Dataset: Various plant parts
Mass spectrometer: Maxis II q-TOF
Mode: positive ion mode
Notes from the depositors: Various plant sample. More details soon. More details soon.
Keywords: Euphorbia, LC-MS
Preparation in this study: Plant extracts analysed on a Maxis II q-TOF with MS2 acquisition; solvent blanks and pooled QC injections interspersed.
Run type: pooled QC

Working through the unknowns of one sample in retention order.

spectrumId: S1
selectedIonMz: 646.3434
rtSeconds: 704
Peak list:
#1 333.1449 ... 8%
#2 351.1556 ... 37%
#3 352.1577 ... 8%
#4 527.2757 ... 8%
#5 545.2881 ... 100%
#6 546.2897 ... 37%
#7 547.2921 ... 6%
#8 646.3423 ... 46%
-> Ranked ion formulas (unconfirmed): C31H52NO13+, score 0.13.

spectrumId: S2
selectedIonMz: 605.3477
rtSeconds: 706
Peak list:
#1 83.0505 ... 12% <C5H7O+>
#2 83.0871 ... 7% <C6H11+>
#3 107.0499 ... 47% <C7H7O+>
#4 135.0796 ... 6% <C9H11O+>
#5 161.0950 ... 6% <C11H13O+>
#6 175.0754 ... 13% <C11H11O2+>
#7 177.1266 ... 100% <C12H17O+>
#8 178.1289 ... 11%
#9 195.1174 ... 13% <C15H15+>
#10 199.1111 ... 7% <C14H15O+>
#11 201.0911 ... 8% <C13H13O2+>
#12 223.1095 ... 6% <C16H15O+>
#13 227.1054 ... 19% <C15H15O2+>
#14 233.1313 ... 6% <C18H17+>
#15 237.1609 ... 7% <C18H21+>
#16 247.1463 ... 13% <C19H19+>
#17 265.1570 ... 29% <C19H21O+>
#18 266.1614 ... 7%
#19 267.1378 ... 6% <C18H19O2+>
#20 275.1359 ... 19%
#21 283.1683 ... 13% <C19H23O2+>
#22 293.1518 ... 66% <C20H21O2+>
#23 294.1552 ... 12%
#24 311.1624 ... 45% <C20H23O3+>
#25 312.1652 ... 10%
#26 437.1918 ... 6% <C26H29O6+ (C11H20O lost)>
#27 505.2969 ... 7% <C32H41O5+ (C5H8O2 lost)>
#28 605.3506 ... 23% <C37H49O7+ precursor>
-> Ion formula probably C37H49O7+. Estimated probability 0.64.

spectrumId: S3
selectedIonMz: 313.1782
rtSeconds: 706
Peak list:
#1 123.0461 ... 5%
#2 123.0788 ... 8% <C8H11O+ (C12H14O2 lost)>
#3 133.1008 ... 3% <C10H13+ (C10H12O3 lost)>
#4 149.0942 ... 3% <C10H13O+ (C10H12O2 lost)>
#5 161.0935 ... 3%
#6 163.0728 ... 3%
#7 163.1103 ... 3% <C11H15O+ (C9H10O2 lost)>
#8 171.0808 ... 10% <C12H11O+ (C8H14O2 lost)>
#9 174.1042 ... 3%
#10 181.0984 ... 3%
#11 183.1133 ... 4%
#12 187.1083 ... 3%
#13 191.1065 ... 4% <C12H15O2+ (C8H10O lost)>
#14 195.1176 ... 3% <C15H15+ (C5H10O3 lost)>
#15 196.1171 ... 4%
#16 207.1181 ... 4% <C16H15+ (C4H10O3 lost)>
#17 211.1148 ... 3%
#18 225.1254 ... 5% <C16H17O+ (C4H8O2 lost)>
#19 226.1322 ... 3%
#20 239.1435 ... 3% <C17H19O+ (C3H6O2 lost)>
#21 239.1826 ... 3%
#22 241.1212 ... 3% <C16H17O2+ (C4H8O lost)>
#23 253.1223 ... 4% <C17H17O2+ (C3H8O lost)>
#24 267.1700 ... 11%
#25 277.1584 ... 4% <C20H21O+ (2 H2O lost)>
#26 295.1682 ... 9% <C20H23O2+ (H2O lost)>
#27 297.1794 ... 4%
#28 313.1792 ... 100% <C20H25O3+ precursor>
-> Ion formula probably C20H25O3+. Estimated probability 0.82.

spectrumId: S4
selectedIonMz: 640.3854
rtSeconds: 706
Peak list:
#1 107.0499 ... 19% <C7H7O+>
#2 145.1011 ... 6% <C11H13+>
#3 161.0953 ... 21% <C11H13O+>
#4 177.1268 ... 62% <C12H17O+>
#5 178.1296 ... 8%
#6 189.0901 ... 12% <C12H13O2+>
#7 195.1163 ... 7% <C15H15+>
#8 201.0906 ... 8% <C13H13O2+>
#9 207.1012 ... 16% <C12H15O3+>
#10 223.1112 ... 6% <C16H15O+>
#11 227.1051 ... 12% <C15H15O2+>
#12 237.1638 ... 9% <C18H21+>
#13 247.1470 ... 11% <C19H19+>
#14 251.1411 ... 7% <C18H19O+>
#15 255.1738 ... 6% <C18H23O+>
#16 265.1582 ... 29% <C19H21O+>
#17 266.1599 ... 6%
#18 275.1394 ... 14% <C20H19O+>
#19 283.1685 ... 20% <C19H23O2+>
#20 293.1529 ... 54% <C20H21O2+>
#21 294.1559 ... 12%
#22 311.1635 ... 100% <C20H23O3+>
#23 312.1658 ... 23%
#24 329.1740 ... 24% <C20H25O4+>
#25 330.1781 ... 5%
#26 505.2951 ... 13% <C32H41O5+ (C5H13NO3 lost)>
#27 605.3467 ... 24% <C37H49O7+ (H2O + NH3 lost)>
#28 606.3501 ... 9%
-> Ion C37H54NO8+, likely [M+NH4]+ of C37H50O8; structure open. Class: Prenol lipids. A better scan would help confirm this. Estimated probability 0.92.

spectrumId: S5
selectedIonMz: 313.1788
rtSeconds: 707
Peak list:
#1 123.0816 ... 6% <C8H11O+ (C12H14O2 lost)>
#2 145.1039 ... 4%
#3 159.0751 ... 3%
#4 161.0979 ... 4%
#5 171.0821 ... 3% <C12H11O+ (C8H14O2 lost)>
#6 173.1326 ... 3% <C13H17+ (C7H8O3 lost)>
#7 183.1147 ... 5% <C14H15+ (C6H10O3 lost)>
#8 189.0911 ... 3% <C12H13O2+ (C8H12O lost)>
#9 189.1261 ... 4% <C13H17O+ (C7H8O2 lost)>
#10 191.1068 ... 4% <C12H15O2+ (C8H10O lost)>
#11 197.0983 ... 5%
#12 197.1310 ... 4% <C15H17+ (C5H8O3 lost)>
#13 207.1140 ... 4% <C16H15+ (C4H10O3 lost)>
#14 209.0934 ... 3% <C15H13O+ (C5H12O2 lost)>
#15 209.1301 ... 3% <C16H17+ (C4H8O3 lost)>
#16 211.1110 ... 5% <C15H15O+ (C5H10O2 lost)>
#17 217.0847 ... 3% <C13H13O3+ (C7H12 lost)>
#18 223.1123 ... 3% <C16H15O+ (C4H10O2 lost)>
#19 225.1286 ... 5% <C16H17O+ (C4H8O2 lost)>
#20 252.1118 ... 4%
#21 253.1224 ... 8% <C17H17O2+ (C3H8O lost)>
#22 267.1692 ... 8%
#23 271.1649 ... 3%
#24 277.1600 ... 4% <C20H21O+ (2 H2O lost)>
#25 285.1797 ... 4%
#26 295.1656 ... 16% <C20H23O2+ (H2O lost)>
#27 296.1700 ... 3%
#28 313.1786 ... 100% <C20H25O3+ precursor>
-> Ion formula probably C20H25O3+. A better scan would help confirm this. Estimated probability 0.88.

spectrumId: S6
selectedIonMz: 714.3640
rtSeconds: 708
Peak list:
#1 115.0543 ... 69% <C9H7+>
#2 116.0580 ... 7%
#3 131.0495 ... 9% <C9H7O+>
#4 145.1020 ... 7% <C11H13+>
#5 161.0948 ... 20% <C11H13O+>
#6 181.0993 ... 5% <C14H13+>
#7 189.0908 ... 8% <C12H13O2+>
#8 209.0950 ... 52% <C15H13O+>
#9 210.0983 ... 9%
#10 227.1060 ... 7% <C15H15O2+>
#11 237.1630 ... 5% <C18H21+>
#12 247.1470 ... 5% <C19H19+>
#13 249.1120 ... 6% <C14H17O4+>
#14 251.1411 ... 6% <C18H19O+>
#15 265.1581 ... 21% <C19H21O+>
#16 275.1379 ... 12%
#17 283.1669 ... 14% <C19H23O2+>
#18 293.1527 ... 43% <C20H21O2+>
#19 294.1548 ... 12%
#20 311.1635 ... 100% <C20H23O3+>
#21 312.1670 ... 20%
#22 353.1709 ... 6% <C22H25O4+>
#23 371.1830 ... 9%
#24 393.2072 ... 5%
#25 411.2161 ... 4% <C25H31O5+>
#26 537.2633 ... 5% <C35H37O5+ (C7H15NO4 lost)>
#27 637.3152 ... 27% <C40H45O7+ (C2H7NO2 lost)>
#28 638.3218 ... 12%
-> Ion C42H52NO9+, likely [M+NH4]+ of C42H48O9; structure open. Estimated probability 0.84.

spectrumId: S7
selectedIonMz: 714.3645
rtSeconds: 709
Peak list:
#1 115.0546 ... 75% <C9H7+>
#2 116.0584 ... 8%
#3 131.0494 ... 9% <C9H7O+>
#4 145.1001 ... 7% <C11H13+>
#5 161.0952 ... 21% <C11H13O+>
#6 189.0909 ... 8% <C12H13O2+>
#7 209.0957 ... 54% <C15H13O+>
#8 210.0986 ... 7%
#9 227.1057 ... 8% <C15H15O2+>
#10 237.1631 ... 6% <C18H21+>
#11 247.1474 ... 7% <C19H19+>
#12 249.1127 ... 7% <C14H17O4+>
#13 251.1414 ... 5% <C18H19O+>
#14 265.1581 ... 20% <C19H21O+>
#15 266.1630 ... 6%
#16 275.1406 ... 10% <C20H19O+>
#17 283.1676 ... 15% <C19H23O2+>
#18 284.1702 ... 5%
#19 293.1526 ... 48% <C20H21O2+>
#20 294.1568 ... 9%
#21 311.1630 ... 100% <C20H23O3+>
#22 312.1667 ... 21%
#23 353.1754 ... 7% <C22H25O4+>
#24 371.1838 ... 8% <C22H27O5+>
#25 411.2180 ... 5% <C25H31O5+>
#26 537.2639 ... 6% <C35H37O5+ (C7H15NO4 lost)>
#27 637.3145 ... 21% <C40H45O7+ (C2H7NO2 lost)>
#28 638.3223 ... 11%
-> Ion C42H52NO9+, likely [M+NH4]+ of C42H48O9; structure open. Estimated probability 0.84.

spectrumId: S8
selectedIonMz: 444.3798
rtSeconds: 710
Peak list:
#1 81.0711 ... 36% <C6H9+>
#2 83.0872 ... 43% <C6H11+>
#3 85.0667 ... 24%
#4 95.0948 ... 29%
#5 97.0626 ... 23%
#6 97.1034 ... 31%
#7 100.0823 ... 24%
#8 107.0871 ... 34% <C8H11+>
#9 109.0997 ... 24% <C8H13+>
#10 129.0970 ... 21%
#11 133.0990 ... 25% <C10H13+>
#12 147.1177 ... 28% <C11H15+>
#13 163.1474 ... 79% <C12H19+>
#14 173.1303 ... 80% <C13H17+>
#15 175.1468 ... 86% <C13H19+>
#16 181.1596 ... 61% <C12H21O+>
#17 193.1568 ... 69% <C13H21O+>
#18 209.1495 ... 34%
#19 211.1719 ... 37%
#20 226.1796 ... 37% <C13H24NO2+>
#21 228.1925 ... 100%
#22 229.1780 ... 36%
#23 244.1896 ... 63%
#24 245.1686 ... 57%
#25 409.3440 ... 22% <C29H45O+ (H2O + NH3 lost)>
#26 409.3542 ... 26%
#27 427.3541 ... 22% <C29H47O2+ (NH3 lost)>
#28 442.3878 ... 23%
-> Ion formula probably C29H50NO2+. A better scan would help confirm this. Estimated probability 0.85.

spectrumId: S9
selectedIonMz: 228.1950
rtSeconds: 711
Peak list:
#1 79.0576 ... 8%
#2 81.0734 ... 9%
#3 83.0862 ... 25% <C6H11+ (C7H15NO2 lost)>
#4 93.0701 ... 11% <C7H9+ (C6H17NO2 lost)>
#5 95.0879 ... 61%
#6 97.1001 ... 25% <C7H13+ (C6H13NO2 lost)>
#7 99.0796 ... 14% <C6H11O+ (C7H15NO lost)>
#8 109.1034 ... 58%
#9 111.0798 ... 9% <C7H11O+ (C6H15NO lost)>
#10 119.0858 ... 8% <C9H11+ (C4H15NO2 lost)>
#11 125.0970 ... 7% <C8H13O+ (C5H13NO lost)>
#12 133.1012 ... 17% <C10H13+ (C3H13NO2 lost)>
#13 135.0770 ... 7%
#14 137.0942 ... 15%
#15 147.1165 ... 12% <C11H15+ (C2H11NO2 lost)>
#16 149.0574 ... 18%
#17 149.1368 ... 10%
#18 151.0118 ... 7%
#19 151.1490 ... 11% <C11H19+ (C2H7NO2 lost)>
#20 163.1495 ... 8% <C12H19+ (CH7NO2 lost)>
#21 168.0359 ... 31%
#22 174.1358 ... 11%
#23 175.1471 ... 100% <C13H19+ (2 H2O + NH3 lost)>
#24 176.1495 ... 19%
#25 193.1583 ... 93% <C13H21O+ (H2O + NH3 lost)>
#26 211.1677 ... 57% <C13H23O2+ (NH3 lost)>
#27 212.1741 ... 9%
#28 228.1955 ... 77% <C13H26NO2+ precursor>
-> Ion C13H26NO2+, likely [M+NH4]+ of C13H22O2; structure open. Estimated probability 0.82.

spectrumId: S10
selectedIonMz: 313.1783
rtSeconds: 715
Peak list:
#1 109.1026 ... 3% <C8H13+>
#2 133.1067 ... 3%
#3 145.0967 ... 2%
#4 157.0984 ... 3%
#5 161.0955 ... 2% <C11H13O+ (C9H12O2 lost)>
#6 163.1130 ... 3% <C11H15O+ (C9H10O2 lost)>
#7 171.0816 ... 6% <C12H11O+ (C8H14O2 lost)>
#8 173.0972 ... 3% <C12H13O+ (C8H12O2 lost)>
#9 173.1241 ... 2%
#10 177.0919 ... 2% <C11H13O2+ (C9H12O lost)>
#11 182.1026 ... 2%
#12 183.1178 ... 2% <C14H15+ (C6H10O3 lost)>
#13 189.1239 ... 6%
#14 197.1028 ... 3%
#15 199.1125 ... 5% <C14H15O+ (C6H10O2 lost)>
#16 207.1156 ... 6% <C16H15+ (C4H10O3 lost)>
#17 211.1095 ... 7% <C15H15O+ (C5H10O2 lost)>
#18 225.1267 ... 4% <C16H17O+ (C4H8O2 lost)>
#19 227.1354 ... 2%
#20 237.1254 ... 3% <C17H17O+ (C3H8O2 lost)>
#21 239.1031 ... 2%
#22 243.1400 ... 3% <C16H19O2+ (C4H6O lost)>
#23 253.1189 ... 4% <C17H17O2+ (C3H8O lost)>
#24 267.1696 ... 7%
#25 277.1590 ... 6% <C20H21O+ (2 H2O lost)>
#26 295.1712 ... 10% <C20H23O2+ (H2O lost)>
#27 296.1732 ... 3%
#28 313.1787 ... 100% <C20H25O3+ precursor>
-> Ion C20H25O3+, likely [M+H]+ of C20H24O3; structure open. Estimated probability 0.73.

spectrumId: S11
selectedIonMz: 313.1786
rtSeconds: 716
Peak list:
#1 97.0679 ... 4%
#2 107.0861 ... 4% <C8H11+>
#3 109.1009 ... 5% <C8H13+>
#4 110.0694 ... 4%
#5 123.0808 ... 5% <C8H11O+ (C12H14O2 lost)>
#6 135.0824 ... 5%
#7 145.1070 ... 6%
#8 161.0932 ... 6%
#9 163.1098 ... 5% <C11H15O+ (C9H10O2 lost)>
#10 168.0437 ... 6%
#11 171.0794 ... 6% <C12H11O+ (C8H14O2 lost)>
#12 171.1197 ... 5%
#13 183.1148 ... 5% <C14H15+ (C6H10O3 lost)>
#14 189.1250 ... 5% <C13H17O+ (C7H8O2 lost)>
#15 191.1027 ... 6%
#16 197.0936 ... 4% <C14H13O+ (C6H12O2 lost)>
#17 207.1145 ... 16% <C16H15+ (C4H10O3 lost)>
#18 209.1299 ... 7% <C16H17+ (C4H8O3 lost)>
#19 213.1273 ... 4% <C15H17O+ (C5H8O2 lost)>
#20 217.1211 ... 4% <C14H17O2+ (C6H8O lost)>
#21 225.1350 ... 7%
#22 227.1410 ... 5% <C16H19O+ (C4H6O2 lost)>
#23 229.1184 ... 4%
#24 235.1076 ... 6%
#25 253.1148 ... 6%
#26 267.1718 ... 7% <C19H23O+ (CH2O2 lost)>
#27 295.1693 ... 5% <C20H23O2+ (H2O lost)>
#28 313.1782 ... 100% <C20H25O3+ precursor>
-> Ion formula probably C20H25O3+. Estimated probability 0.79.

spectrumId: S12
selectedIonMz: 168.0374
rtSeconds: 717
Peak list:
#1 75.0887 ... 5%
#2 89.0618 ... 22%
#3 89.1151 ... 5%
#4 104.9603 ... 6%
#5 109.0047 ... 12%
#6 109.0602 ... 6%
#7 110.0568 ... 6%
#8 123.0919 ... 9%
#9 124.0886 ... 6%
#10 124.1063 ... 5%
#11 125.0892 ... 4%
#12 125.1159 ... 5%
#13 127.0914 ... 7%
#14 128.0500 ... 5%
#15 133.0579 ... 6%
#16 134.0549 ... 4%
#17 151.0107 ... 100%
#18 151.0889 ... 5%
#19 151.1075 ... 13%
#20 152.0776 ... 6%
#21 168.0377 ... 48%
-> Losses from the precursor: NH3 to 151.0107.

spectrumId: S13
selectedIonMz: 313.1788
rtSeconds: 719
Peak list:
#1 121.1019 ... 3% <C9H13+ (C11H12O3 lost)>
#2 123.0437 ... 5% <C7H7O2+ (C13H18O lost)>
#3 123.0822 ... 4%
#4 131.0856 ... 4% <C10H11+ (C10H14O3 lost)>
#5 145.0991 ... 3% <C11H13+ (C9H12O3 lost)>
#6 157.1015 ... 3% <C12H13+ (C8H12O3 lost)>
#7 163.1130 ... 3% <C11H15O+ (C9H10O2 lost)>
#8 168.0416 ... 3%
#9 179.1017 ... 2%
#10 189.1161 ... 3%
#11 201.0881 ... 3%
#12 207.1161 ... 3% <C16H15+ (C4H10O3 lost)>
#13 208.1193 ... 2%
#14 211.1130 ... 4% <C15H15O+ (C5H10O2 lost)>
#15 217.0848 ... 5% <C13H13O3+ (C7H12 lost)>
#16 217.1191 ... 2%
#17 225.1268 ... 6% <C16H17O+ (C4H8O2 lost)>
#18 227.1390 ... 3%
#19 230.1355 ... 2%
#20 239.1763 ... 3% <C18H23+ (C2H2O3 lost)>
#21 249.1631 ... 5% <C19H21+ (CH2O2 + H2O lost)>
#22 253.1191 ... 5% <C17H17O2+ (C3H8O lost)>
#23 254.0445 ... 2%
#24 267.1701 ... 5%
#25 277.1508 ... 3%
#26 279.2410 ... 2%
#27 295.1690 ... 12% <C20H23O2+ (H2O lost)>
#28 313.1780 ... 100% <C20H25O3+ precursor>
-> Ion C20H25O3+, likely [M+H]+ of C20H24O3; structure open. Estimated probability 0.78.

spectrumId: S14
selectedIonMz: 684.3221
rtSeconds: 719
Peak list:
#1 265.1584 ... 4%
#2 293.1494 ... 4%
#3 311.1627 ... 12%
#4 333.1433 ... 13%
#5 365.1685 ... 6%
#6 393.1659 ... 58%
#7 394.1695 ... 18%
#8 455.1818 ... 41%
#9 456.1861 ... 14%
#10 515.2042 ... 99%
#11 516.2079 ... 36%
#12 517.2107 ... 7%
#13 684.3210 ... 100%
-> Ranked ion formulas (unconfirmed): C33H50NO14+, score 0.18.

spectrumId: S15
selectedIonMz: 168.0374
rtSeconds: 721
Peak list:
#1 85.0420 ... 8%
#2 107.0867 ... 8%
#3 109.0022 ... 25%
#4 109.0622 ... 6%
#5 125.0893 ... 24%
#6 126.0641 ... 14%
#7 127.1002 ... 4%
#8 140.1195 ... 11%
#9 150.0613 ... 16%
#10 151.0105 ... 100% <C4H4N2NaO3+ (NH3 lost)>
#11 151.0618 ... 10%
#12 151.0789 ... 9%
#13 151.0999 ... 9%
#14 152.0064 ... 8% <C3H3N3NaO3+ (CH4 lost)>
#15 168.0378 ... 74% <C4H7N3NaO3+ precursor>
-> Ion formula probably C4H7N3NaO3+. Estimated probability 0.63.
Ranked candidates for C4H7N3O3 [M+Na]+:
0.50 N-(carbamoylcarbamoyl)acetamide, CC(=O)NC(=O)NC(N)=O
0.50 other
